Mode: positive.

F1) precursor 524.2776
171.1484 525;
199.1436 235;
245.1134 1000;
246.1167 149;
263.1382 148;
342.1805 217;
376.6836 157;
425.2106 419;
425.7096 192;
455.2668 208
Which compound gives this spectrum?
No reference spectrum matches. No formula scored well. Retention time: 4.9 min.

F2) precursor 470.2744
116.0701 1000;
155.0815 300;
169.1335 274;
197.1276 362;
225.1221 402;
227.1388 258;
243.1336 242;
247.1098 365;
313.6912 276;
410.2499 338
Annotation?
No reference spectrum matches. No formula scored well. Low-mass fragments fit 116.0701 C5H10NO2+. Retention time: 4.5 min.

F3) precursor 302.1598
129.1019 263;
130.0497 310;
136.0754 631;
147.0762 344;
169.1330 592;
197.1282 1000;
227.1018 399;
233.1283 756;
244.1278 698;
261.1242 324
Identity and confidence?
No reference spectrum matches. No formula scored well. Low-mass fragments fit 130.0497 C5H8NO3+. Retention time: 3.9 min.

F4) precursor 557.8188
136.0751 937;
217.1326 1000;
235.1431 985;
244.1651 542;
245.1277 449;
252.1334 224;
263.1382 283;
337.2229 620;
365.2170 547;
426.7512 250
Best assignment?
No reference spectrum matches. No formula scored well. Retention time: 4.6 min.

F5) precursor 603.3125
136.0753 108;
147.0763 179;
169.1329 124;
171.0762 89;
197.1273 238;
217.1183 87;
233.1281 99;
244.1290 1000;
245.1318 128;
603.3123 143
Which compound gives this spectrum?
Likely CC(C)C(N)C(=O)N1CCCC1C(=O)NC(Cc1ccc(O)cc1)C(=O)N1CCCC1C(=O)NC(CCC(N)=O)C(=O)O or a close isomer (C29H42N6O8, [M+H]+). Class: Polypeptides. (p = 0.77). Retention time: 3.9 min.
Chance of each structure for C29H42N6O8 [M+H]+: CC(C)C(N)C(=O)N1CCCC1C(=O)NC(Cc1ccc(O)cc1)C(=O)N1CCCC1C(=O)NC(CCC(N)=O)C(=O)O (0.77); none of these (0.23)

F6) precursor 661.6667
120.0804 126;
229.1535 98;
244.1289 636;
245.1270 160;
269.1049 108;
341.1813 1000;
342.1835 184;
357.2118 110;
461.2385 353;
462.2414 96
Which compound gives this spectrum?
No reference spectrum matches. No formula scored well. Low-mass fragments fit 120.0804 C8H10N+. Retention time: 4.5 min.

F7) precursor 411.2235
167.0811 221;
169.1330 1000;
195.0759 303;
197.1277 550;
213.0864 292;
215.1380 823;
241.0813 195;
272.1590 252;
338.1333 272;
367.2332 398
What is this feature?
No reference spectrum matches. No formula scored well. Losses from the precursor: CO2 to 367.2332. Retention time: 5.5 min.

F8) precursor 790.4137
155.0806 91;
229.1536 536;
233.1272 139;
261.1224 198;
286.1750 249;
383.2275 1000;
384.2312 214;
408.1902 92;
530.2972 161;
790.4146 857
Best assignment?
Likely CCC(C)C(NC(=O)C1CCCN1C(=O)CNC(=O)C1CCCN1C(=O)C(Cc1ccccc1)NC(=O)C1CCCN1C(=O)C(N)Cc1ccc(O)cc1)C(=O)O or a close isomer (C41H55N7O9, [M+H]+). (p = 0.72). Retention time: 4.9 min.
Chance of each structure for C41H55N7O9 [M+H]+: CCC(C)C(NC(=O)C1CCCN1C(=O)CNC(=O)C1CCCN1C(=O)C(Cc1ccccc1)NC(=O)C1CCCN1C(=O)C(N)Cc1ccc(O)cc1)C(=O)O (0.72); none of these (0.28)

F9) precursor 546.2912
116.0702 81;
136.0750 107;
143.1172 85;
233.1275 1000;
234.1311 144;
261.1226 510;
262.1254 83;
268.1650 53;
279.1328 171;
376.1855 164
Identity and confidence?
[M+H]+ of C27H39N5O7; a weak lead is CC(N)C(=O)NC(C(=O)N1CCCC1C(=O)NC(Cc1ccc(O)cc1)C(=O)N1CCCC1C(=O)O)C(C)C or something close to it. Class: Polypeptides. (p = 0.64). Retention time: 4.2 min.
Chance of each structure for C27H39N5O7 [M+H]+: CC(N)C(=O)NC(C(=O)N1CCCC1C(=O)NC(Cc1ccc(O)cc1)C(=O)N1CCCC1C(=O)O)C(C)C (0.64); none of these (0.36)

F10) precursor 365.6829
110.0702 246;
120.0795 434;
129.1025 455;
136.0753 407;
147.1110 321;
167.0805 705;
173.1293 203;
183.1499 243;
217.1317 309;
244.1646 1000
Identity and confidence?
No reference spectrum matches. No formula scored well. Low-mass fragments fit 129.1025 C6H13N2O+. Retention time: 4.1 min.

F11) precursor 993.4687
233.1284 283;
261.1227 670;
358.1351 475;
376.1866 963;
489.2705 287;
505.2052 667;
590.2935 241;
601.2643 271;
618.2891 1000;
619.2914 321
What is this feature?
C47H65N10O14+; most likely C47H64N10O14 as [M+H]+. No structure assigned. (p = 0.82). Retention time: 5.1 min.

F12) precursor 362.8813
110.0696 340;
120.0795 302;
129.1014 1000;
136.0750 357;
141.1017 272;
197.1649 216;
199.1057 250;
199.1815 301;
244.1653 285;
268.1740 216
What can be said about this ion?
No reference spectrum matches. No formula scored well. Retention time: 3.8 min.

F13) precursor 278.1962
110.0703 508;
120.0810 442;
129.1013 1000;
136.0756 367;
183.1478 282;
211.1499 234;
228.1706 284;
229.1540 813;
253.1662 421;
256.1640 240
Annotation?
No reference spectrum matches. No formula scored well. Retention time: 4.2 min.

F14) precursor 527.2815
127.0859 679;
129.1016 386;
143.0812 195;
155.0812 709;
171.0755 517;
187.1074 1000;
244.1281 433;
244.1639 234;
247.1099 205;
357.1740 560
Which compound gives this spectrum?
C23H39N6O8+; most likely C23H38N6O8 as [M+H]+. No structure assigned. (p = 0.75). Retention time: 3.8 min.

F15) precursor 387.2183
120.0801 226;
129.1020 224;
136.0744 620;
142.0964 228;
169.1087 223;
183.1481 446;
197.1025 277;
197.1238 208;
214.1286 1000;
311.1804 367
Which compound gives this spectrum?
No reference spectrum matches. No formula scored well. Low-mass fragments fit 120.0801 C8H10N+. Possible markers: 120.0801 (phenylalanine immonium). Retention time: 4.3 min.

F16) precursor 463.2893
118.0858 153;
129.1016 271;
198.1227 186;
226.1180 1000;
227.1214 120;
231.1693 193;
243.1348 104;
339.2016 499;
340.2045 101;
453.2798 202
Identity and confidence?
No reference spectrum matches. No formula scored well. Low-mass fragments fit 118.0858 C5H12NO2+. Retention time: 4.5 min.

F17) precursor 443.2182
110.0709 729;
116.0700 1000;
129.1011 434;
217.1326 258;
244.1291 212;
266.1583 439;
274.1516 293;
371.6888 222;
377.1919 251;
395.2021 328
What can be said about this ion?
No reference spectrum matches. No formula scored well. Low-mass fragments fit 116.0700 C5H10NO2+, 110.0709 C5H8N3+. Possible markers: 110.0709 (histidine immonium). Retention time: 4.1 min.

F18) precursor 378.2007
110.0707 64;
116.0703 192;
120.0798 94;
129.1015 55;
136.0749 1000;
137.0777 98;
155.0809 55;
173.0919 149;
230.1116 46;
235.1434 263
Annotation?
Likely Tyr-Val-Pro, CC(C)C(NC(=O)C(N)Cc1ccc(O)cc1)C(=O)N1CCCC1C(=O)O or a close isomer (C19H27N3O5, [M+H]+). Class: Carboxylic acids and derivatives. (p = 0.76). Retention time: 3.8 min.
Chance of each structure for C19H27N3O5 [M+H]+: Tyr-Val-Pro, CC(C)C(NC(=O)C(N)Cc1ccc(O)cc1)C(=O)N1CCCC1C(=O)O (0.76); none of these (0.24)

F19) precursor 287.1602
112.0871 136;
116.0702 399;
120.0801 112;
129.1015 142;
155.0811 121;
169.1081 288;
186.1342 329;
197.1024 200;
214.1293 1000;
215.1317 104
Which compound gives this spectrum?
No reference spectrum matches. No formula scored well. Low-mass fragments fit 120.0801 C8H10N+, 116.0702 C5H10NO2+. Retention time: 4.0 min.

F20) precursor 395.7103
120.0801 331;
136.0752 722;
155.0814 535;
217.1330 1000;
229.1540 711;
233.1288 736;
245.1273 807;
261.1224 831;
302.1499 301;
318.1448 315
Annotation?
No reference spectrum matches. No formula scored well. Low-mass fragments fit 120.0801 C8H10N+. Possible markers: 120.0801 (phenylalanine immonium). Retention time: 5.0 min.

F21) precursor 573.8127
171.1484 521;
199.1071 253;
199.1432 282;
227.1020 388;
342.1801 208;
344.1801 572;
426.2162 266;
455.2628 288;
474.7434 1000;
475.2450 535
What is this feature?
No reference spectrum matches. No formula scored well. Retention time: 5.0 min.

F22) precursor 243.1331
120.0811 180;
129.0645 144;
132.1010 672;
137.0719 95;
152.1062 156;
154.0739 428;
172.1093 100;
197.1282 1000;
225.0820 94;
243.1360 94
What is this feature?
C11H19N2O4+; most likely C11H18N2O4 as [M+H]+. No structure assigned. (p = 0.83). Retention time: 5.0 min.
Chance of each structure for C11H18N2O4 [M+H]+: Pyroglutamylleucine, CC(C)CC(NC(=O)C1CCC(=O)N1)C(=O)O (0.09); PyroglutamylIsoleucine, CCC(C)C(NC(=O)C1CCC(=O)N1)C(=O)O (0.04); none of these (0.87)

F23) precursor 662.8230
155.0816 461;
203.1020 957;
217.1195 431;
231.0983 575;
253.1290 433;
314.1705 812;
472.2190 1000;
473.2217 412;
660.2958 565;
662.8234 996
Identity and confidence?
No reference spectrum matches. No formula scored well. Retention time: 3.9 min.

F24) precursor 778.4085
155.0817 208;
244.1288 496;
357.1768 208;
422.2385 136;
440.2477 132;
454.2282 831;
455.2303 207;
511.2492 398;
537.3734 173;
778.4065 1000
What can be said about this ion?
C35H56N9O11+; most likely C35H55N9O11 as [M+H]+. No structure assigned. (p = 0.71). Retention time: 4.0 min.
Chance of each structure for C35H55N9O11 [M+H]+: CC(C)CC(NC(=O)C1CCCN1C(=O)CN)C(=O)NCC(=O)N1CCCC1C(=O)N1CC(O)CC1C(=O)NCC(=O)N1CCCC1C(=O)NC(C)C(=O)O (in silico) (0.11); none of these (0.89)

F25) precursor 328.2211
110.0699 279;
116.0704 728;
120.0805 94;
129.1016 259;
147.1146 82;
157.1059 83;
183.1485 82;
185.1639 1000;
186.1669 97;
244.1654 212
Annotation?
[M+H]+ of C16H29N3O4; a weak lead is Ile-Val-Pro, CCC(C)C(N)C(=O)NC(C(=O)N1CCCC1C(=O)O)C(C)C or something close to it. Class: Carboxylic acids and derivatives. (p = 0.52). Retention time: 3.9 min.
Chance of each structure for C16H29N3O4 [M+H]+: Val-Leu-Pro, CC(C)CC(NC(=O)C(N)C(C)C)C(=O)N1CCCC1C(=O)O (0.11); Val-Ile-Pro, CCC(C)C(NC(=O)C(N)C(C)C)C(=O)N1CCCC1C(=O)O (0.10); Ile-Val-Pro, CCC(C)C(N)C(=O)NC(C(=O)N1CCCC1C(=O)O)C(C)C (0.05); none of these (0.74)

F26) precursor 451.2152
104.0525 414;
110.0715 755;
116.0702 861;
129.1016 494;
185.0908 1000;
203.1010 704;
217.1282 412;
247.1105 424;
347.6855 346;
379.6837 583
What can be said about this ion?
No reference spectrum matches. No formula scored well. Low-mass fragments fit 116.0702 C5H10NO2+. Retention time: 3.8 min.

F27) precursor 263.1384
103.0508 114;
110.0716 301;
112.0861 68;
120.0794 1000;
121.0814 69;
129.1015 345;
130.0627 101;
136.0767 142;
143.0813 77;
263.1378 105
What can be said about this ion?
The ion is C14H19N2O3+. This scan alone may not settle the call. Retention time: 3.8 min.

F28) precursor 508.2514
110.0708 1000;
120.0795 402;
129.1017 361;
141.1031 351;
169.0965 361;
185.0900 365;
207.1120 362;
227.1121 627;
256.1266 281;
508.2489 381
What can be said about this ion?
C22H34N7O7+; most likely C22H33N7O7 as [M+H]+. No structure assigned. (p = 0.77). Retention time: 3.9 min.

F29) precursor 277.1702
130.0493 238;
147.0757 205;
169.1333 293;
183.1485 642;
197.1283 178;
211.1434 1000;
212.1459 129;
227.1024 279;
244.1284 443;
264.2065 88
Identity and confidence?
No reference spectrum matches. No formula scored well. Retention time: 4.1 min.

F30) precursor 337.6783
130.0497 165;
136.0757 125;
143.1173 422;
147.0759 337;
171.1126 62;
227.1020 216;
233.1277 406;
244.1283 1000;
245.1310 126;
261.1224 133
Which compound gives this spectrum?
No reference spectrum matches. No formula scored well. Low-mass fragments fit 130.0497 C5H8NO3+. Retention time: 4.0 min.

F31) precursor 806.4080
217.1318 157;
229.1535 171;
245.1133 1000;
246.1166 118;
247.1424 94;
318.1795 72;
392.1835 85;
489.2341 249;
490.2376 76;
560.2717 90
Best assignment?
[M+H]+ of C41H55N7O10; a weak lead is CC(NC(=O)C(NC(=O)C(N)Cc1ccccc1)C(C)C)C(=O)N1CCCC1C(=O)NC(Cc1ccccc1)C(=O)N1CCCC1C(=O)NC(CCC(=O)O)C(=O)O or something close to it. Class: Carboxylic acids and derivatives. (p = 0.60). Retention time: 4.8 min.
Chance of each structure for C41H55N7O10 [M+H]+: CC(NC(=O)C(NC(=O)C(N)Cc1ccccc1)C(C)C)C(=O)N1CCCC1C(=O)NC(Cc1ccccc1)C(=O)N1CCCC1C(=O)NC(CCC(=O)O)C(=O)O (0.60); none of these (0.40)

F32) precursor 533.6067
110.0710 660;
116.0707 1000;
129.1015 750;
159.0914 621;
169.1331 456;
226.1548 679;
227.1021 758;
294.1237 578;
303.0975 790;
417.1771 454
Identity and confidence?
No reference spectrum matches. No formula scored well. Low-mass fragments fit 159.0914 C10H11N2+, 116.0707 C5H10NO2+. Possible markers: 159.0914 (tryptophan immonium). Retention time: 4.2 min.

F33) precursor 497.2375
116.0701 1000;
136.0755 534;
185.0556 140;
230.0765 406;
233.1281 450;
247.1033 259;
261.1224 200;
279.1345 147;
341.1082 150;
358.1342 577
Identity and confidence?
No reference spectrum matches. No formula scored well. Low-mass fragments fit 116.0701 C5H10NO2+. Retention time: 5.2 min.

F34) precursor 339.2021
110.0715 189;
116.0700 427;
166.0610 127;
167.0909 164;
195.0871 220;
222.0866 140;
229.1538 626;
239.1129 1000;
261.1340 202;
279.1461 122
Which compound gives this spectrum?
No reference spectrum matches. Tentative formulas, best first: C16H27N4O4+ (93% of fragment height). Low-mass fragments fit 116.0700 C5H10NO2+. Retention time: 4.4 min.

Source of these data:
Source: Staphylococcus aureus
Acquired on: maXis
Medium: BHI liquid medium
Method: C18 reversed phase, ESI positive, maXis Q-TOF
Strain: JE2
Setting: anaerobic culture
Treatment: monoculture
Material: culture supernatant XAD16 extract
Project: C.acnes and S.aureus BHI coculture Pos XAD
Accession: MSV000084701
